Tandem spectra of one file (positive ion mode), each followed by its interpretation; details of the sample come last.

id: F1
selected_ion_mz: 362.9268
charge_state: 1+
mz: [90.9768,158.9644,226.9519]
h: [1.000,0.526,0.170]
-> Probably not a sample metabolite as such: salt cluster ion, C5H5O10Na6+. Observed at 20 s.

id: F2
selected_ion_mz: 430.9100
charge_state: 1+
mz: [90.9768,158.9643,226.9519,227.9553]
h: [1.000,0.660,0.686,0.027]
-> Likely inorganic or metal-containing ion. Observed at 20 s.

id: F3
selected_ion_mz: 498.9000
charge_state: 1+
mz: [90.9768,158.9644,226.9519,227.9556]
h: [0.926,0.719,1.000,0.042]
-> Probably not a sample metabolite as such: salt cluster ion, C7H3O10F6Na6+. Observed at 21 s.

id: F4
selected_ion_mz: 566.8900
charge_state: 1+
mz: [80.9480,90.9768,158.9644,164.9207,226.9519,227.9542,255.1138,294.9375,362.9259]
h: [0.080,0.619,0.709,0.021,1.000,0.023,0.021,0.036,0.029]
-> Likely inorganic or metal-containing ion. Observed at 21 s.

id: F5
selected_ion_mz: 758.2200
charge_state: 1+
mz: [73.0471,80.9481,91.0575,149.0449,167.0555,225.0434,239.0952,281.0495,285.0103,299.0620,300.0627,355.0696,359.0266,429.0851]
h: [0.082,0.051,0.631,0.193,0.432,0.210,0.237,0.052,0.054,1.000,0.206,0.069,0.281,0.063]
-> Likely siloxane background ion. Observed at 21 s.

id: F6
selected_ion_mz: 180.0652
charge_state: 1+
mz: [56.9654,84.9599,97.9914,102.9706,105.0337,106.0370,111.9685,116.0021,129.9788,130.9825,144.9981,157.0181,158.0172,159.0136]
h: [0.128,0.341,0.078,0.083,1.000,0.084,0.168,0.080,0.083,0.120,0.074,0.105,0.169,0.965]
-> Best ion formula, uncertain: C9H10NO3+. Much of the strong signal is not assigned to this ion. Observed at 22 s.

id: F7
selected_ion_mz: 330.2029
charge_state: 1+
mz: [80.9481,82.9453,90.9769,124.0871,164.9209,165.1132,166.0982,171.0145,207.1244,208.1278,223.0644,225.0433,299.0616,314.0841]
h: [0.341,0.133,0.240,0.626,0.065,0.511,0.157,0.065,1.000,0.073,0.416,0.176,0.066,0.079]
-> Best ion formula, uncertain: C16H24N7O+. Observed at 22 s.
Assigned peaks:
124.0871 C6H10N3+
165.1132 C8H13N4+
166.0982 C8H12N3O+
207.1244 C10H15N4O+

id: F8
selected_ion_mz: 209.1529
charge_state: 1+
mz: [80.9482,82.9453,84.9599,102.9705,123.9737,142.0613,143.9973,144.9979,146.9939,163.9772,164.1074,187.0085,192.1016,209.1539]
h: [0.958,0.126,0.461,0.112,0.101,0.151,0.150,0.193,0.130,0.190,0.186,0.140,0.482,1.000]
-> Best ion formula, uncertain: C13H21O2+. Much of the strong signal is not assigned to this ion. Observed at 23 s.

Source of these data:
MS platform: Q Exactive
Study design: Data set from a Q Exactive LC-MS/MS study of a cyclic peptide natural product, 94NPD2, which is similar to veraguamides. The runs include the sample, related fraction, blanks and a standard mix; no comparison between biological conditions is designed.
Preparation in this study: Thermo Vanquish UHPLC coupled to Q Exactive, data-dependent acquisition, positive ionisation mode.
Material: standard mix
Run type: standard
Method: Q Exactive, Vanquish, DDA, positive mode
Project: cyclic peptide 94NPD2 - positive mode
Accession: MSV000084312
